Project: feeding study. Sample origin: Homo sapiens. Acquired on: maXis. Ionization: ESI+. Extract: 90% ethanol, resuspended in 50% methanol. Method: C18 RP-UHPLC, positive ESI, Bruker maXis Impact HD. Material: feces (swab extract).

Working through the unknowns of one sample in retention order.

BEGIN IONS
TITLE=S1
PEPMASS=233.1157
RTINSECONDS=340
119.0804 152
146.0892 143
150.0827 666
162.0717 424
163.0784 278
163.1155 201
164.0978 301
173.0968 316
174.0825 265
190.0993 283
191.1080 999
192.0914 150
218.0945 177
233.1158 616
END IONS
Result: Ion formula C12H18NaO3+; adduct and structure open. This ion alone may not settle the call. Some main peaks are unassigned, so the spectrum may be mixed.

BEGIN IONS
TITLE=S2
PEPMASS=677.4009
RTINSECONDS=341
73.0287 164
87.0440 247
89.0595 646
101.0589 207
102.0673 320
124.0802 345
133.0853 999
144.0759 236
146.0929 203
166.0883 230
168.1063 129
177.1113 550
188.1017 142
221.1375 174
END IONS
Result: By mass alone: 144.0759 C5H10N3O2+, 89.0595 C4H9O2+, 87.0440 C4H7O2+, 73.0287 C3H5O2+. Commonly read as 89.0595 (polyethylene glycol unit), though other structures fit. Formula: undetermined. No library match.

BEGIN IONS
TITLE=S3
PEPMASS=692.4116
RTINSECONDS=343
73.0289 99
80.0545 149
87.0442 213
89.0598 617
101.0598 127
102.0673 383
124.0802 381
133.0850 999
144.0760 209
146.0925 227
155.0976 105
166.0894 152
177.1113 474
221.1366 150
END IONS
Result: By mass alone: 144.0760 C5H10N3O2+, 89.0598 C4H9O2+, 87.0442 C4H7O2+, 73.0289 C3H5O2+. Commonly read as 89.0598 (polyethylene glycol unit), though other structures fit. Formula: undetermined. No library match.

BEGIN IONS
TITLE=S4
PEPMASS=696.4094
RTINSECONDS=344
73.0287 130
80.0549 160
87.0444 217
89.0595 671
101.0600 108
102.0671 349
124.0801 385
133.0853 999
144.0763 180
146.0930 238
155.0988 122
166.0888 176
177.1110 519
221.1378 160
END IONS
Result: By mass alone: 89.0595 C4H9O2+, 87.0444 C4H7O2+, 73.0287 C3H5O2+. Commonly read as 89.0595 (polyethylene glycol unit), though other structures fit. Formula: undetermined. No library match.

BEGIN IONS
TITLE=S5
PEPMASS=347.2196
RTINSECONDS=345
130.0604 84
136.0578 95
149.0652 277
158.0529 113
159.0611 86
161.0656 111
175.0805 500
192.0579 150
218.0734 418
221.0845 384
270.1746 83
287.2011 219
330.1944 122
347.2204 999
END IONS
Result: Tentative composition C21H31O4+. A better scan would help confirm this. Some main peaks are unassigned, so the spectrum may be mixed.

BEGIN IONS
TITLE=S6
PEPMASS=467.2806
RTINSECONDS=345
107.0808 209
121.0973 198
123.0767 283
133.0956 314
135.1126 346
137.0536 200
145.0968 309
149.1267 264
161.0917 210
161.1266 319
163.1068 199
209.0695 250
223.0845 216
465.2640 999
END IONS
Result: By mass alone: 163.1068 C6H15N2O3+, 161.0917 C6H13N2O3+, 145.0968 C6H13N2O2+, 107.0808 C3H11N2O2+. Formula: undetermined. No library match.

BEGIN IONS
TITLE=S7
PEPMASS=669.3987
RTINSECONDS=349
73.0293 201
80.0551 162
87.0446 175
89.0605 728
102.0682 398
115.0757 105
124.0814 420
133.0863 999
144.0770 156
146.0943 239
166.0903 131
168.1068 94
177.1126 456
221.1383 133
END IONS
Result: By mass alone: 89.0605 C4H9O2+, 87.0446 C4H7O2+, 73.0293 C3H5O2+. Commonly read as 89.0605 (polyethylene glycol unit), though other structures fit. Formula: undetermined. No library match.

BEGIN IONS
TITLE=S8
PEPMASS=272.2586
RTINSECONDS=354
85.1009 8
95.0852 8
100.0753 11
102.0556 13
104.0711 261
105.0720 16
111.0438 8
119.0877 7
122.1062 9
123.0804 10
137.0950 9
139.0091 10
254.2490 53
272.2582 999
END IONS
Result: Likely 2-(Dodecyldimethylammonio)acetate, CCCCCCCCCCCC[N+](C)(C)CC(=O)[O-] or a close isomer (C16H33NO2, [M+H]+). Class: Carboxylic acids and derivatives. (p = 0.75).
Peak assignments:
100.0753 C5H10NO+
102.0556 C4H8NO2+
104.0711 C4H10NO2+
123.0804 C8H11O+
254.2490 C16H32NO+ (loss of H2O)
272.2582 C16H34NO2+ (precursor)
Chance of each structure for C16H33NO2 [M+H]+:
2-(Dodecyldimethylammonio)acetate, CCCCCCCCCCCC[N+](C)(C)CC(=O)[O-] (75%)
other (25%)

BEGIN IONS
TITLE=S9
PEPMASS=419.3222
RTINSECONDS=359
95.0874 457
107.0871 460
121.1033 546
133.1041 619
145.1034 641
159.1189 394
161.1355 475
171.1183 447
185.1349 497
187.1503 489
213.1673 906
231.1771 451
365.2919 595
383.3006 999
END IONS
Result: Mass differences fit 2 H2O to 383.3006, 3 H2O to 365.2919. By mass alone: 107.0871 C8H11+. Formula: undetermined. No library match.

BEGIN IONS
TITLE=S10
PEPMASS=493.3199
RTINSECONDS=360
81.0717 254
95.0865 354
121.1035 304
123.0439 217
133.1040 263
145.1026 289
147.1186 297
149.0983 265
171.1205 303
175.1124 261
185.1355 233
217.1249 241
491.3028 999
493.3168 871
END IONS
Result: By mass alone: 145.1026 C11H13+, 95.0865 C7H11+. Formula: undetermined. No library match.

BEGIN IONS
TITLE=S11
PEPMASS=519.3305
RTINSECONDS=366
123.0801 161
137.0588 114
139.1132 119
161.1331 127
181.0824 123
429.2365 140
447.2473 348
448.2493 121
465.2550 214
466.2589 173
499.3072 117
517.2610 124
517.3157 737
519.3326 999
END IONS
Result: Tentative composition C30H47O7+.

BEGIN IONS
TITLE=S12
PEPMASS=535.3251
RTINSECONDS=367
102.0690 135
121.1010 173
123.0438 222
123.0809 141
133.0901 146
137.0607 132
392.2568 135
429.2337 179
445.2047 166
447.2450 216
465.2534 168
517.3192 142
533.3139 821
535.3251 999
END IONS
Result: Formula: undetermined. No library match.

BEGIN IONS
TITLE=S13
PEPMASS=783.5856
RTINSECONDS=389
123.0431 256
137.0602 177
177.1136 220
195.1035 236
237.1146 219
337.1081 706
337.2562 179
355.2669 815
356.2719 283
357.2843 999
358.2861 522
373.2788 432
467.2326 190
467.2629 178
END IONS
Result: Formula: undetermined. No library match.

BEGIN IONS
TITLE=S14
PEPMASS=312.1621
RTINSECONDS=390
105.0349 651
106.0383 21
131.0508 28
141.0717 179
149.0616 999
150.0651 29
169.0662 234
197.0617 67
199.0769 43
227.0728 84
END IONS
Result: Ion formula C19H22NO3+; adduct and structure open. Some main peaks are unassigned, so the spectrum may be mixed.

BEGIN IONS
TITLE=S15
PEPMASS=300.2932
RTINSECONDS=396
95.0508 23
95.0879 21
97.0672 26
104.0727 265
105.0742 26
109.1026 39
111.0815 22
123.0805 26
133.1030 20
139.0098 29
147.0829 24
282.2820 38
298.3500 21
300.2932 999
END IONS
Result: Mass differences fit H2O to 282.2820. Formula: undetermined. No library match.
